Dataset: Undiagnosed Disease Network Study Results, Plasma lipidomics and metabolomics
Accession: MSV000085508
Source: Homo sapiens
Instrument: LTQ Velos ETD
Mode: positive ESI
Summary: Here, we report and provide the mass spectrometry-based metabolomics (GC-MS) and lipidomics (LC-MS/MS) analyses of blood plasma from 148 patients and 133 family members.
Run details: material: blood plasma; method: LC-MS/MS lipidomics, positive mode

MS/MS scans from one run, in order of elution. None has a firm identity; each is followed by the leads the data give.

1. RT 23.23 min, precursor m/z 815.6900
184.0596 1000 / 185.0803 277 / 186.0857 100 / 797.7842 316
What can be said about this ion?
Best ion formula, uncertain: C47H94N2O6P+. The selected precursor is its M+2 isotope peak.

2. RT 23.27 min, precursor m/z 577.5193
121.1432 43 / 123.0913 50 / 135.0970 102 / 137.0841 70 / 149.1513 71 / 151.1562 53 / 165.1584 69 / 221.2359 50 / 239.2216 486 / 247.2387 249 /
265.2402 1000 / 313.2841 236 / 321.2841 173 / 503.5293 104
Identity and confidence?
Ion formula C37H69O4+; adduct and structure open. A better scan would help confirm this.

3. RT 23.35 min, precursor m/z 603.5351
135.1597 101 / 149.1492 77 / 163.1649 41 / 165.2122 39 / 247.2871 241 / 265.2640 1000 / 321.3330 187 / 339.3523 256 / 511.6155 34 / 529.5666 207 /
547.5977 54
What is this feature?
Best ion formula, uncertain: C39H71O4+. Some main peaks are unassigned, so the spectrum may be mixed.

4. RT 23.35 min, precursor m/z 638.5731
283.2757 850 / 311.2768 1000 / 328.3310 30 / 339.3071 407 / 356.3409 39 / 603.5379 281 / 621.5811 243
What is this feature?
Best ion formula, uncertain: C39H76NO5+. Some main peaks are unassigned, so the spectrum may be mixed.

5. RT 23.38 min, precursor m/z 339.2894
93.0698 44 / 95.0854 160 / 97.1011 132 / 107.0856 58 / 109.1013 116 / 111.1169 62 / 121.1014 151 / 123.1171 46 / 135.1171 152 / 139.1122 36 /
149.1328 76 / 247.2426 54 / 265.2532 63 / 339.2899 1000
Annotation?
C21H39O3+; most likely C21H40O4 as [M+H-H2O]+. No structure assigned.
Peaks: m/z 93.0698 C7H9+; m/z 95.0854 C7H11+; m/z 97.1011 C7H13+; m/z 107.0856 C8H11+; m/z 109.1013 C8H13+; m/z 111.1169 C8H15+; m/z 121.1014 C9H13+; m/z 123.1171 C9H15+; m/z 135.1171 C10H15+; m/z 139.1122 C9H15O+; m/z 149.1328 C11H17+; m/z 247.2426 C18H31+ loss of C3H8O3; m/z 265.2532 C18H33O+ loss of C3H6O2; m/z 339.2899 C21H39O3+ (precursor)

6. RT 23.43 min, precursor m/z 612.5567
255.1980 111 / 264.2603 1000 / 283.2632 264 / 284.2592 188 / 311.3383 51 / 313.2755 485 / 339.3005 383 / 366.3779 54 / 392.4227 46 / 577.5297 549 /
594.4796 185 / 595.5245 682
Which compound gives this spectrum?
Ion formula C37H74NO5+; adduct and structure open.

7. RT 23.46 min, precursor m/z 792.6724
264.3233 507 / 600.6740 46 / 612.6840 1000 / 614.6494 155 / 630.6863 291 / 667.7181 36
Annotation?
Ion formula C48H90NO7+; adduct and structure open. A better scan would help confirm this.

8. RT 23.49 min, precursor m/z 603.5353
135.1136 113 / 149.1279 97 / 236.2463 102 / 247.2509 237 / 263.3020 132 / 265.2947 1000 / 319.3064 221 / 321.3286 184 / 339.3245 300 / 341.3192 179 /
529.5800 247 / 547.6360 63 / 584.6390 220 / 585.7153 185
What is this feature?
Best ion formula, uncertain: C39H71O4+.

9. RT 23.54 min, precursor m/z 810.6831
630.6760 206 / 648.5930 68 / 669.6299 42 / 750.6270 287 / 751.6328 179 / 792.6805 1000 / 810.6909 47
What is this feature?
Best ion formula, uncertain: C48H92NO8+. A better scan would help confirm this.

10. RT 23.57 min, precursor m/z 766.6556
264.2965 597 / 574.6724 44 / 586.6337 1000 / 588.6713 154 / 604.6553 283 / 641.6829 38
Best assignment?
Ion formula C46H88NO7+; adduct and structure open. A better scan would help confirm this.

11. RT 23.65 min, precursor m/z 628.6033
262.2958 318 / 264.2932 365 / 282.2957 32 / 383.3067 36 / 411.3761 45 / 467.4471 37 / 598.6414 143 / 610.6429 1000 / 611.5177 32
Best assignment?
Ion formula C42H78NO2+; adduct and structure open. A better scan would help confirm this. Some main peaks are unassigned, so the spectrum may be mixed.

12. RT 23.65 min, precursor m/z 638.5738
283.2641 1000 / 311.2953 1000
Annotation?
Best ion formula, uncertain: C39H76NO5+.
Peaks: m/z 283.2641 C18H35O2+; m/z 311.2953 C20H39O2+

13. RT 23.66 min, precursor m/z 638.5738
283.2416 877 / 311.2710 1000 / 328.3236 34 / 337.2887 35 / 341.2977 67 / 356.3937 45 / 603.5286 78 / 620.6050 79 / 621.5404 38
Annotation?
Best ion formula, uncertain: C39H76NO5+. A better scan would help confirm this.

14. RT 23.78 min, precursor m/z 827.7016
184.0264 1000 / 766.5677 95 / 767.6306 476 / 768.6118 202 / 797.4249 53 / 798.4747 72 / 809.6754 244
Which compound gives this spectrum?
Best ion formula, uncertain: C48H96N2O6P+.

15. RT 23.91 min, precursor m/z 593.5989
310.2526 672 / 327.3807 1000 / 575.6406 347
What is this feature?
Ion formula C38H77N2O2+; adduct and structure open. A better scan would help confirm this. Some main peaks are unassigned, so the spectrum may be mixed.
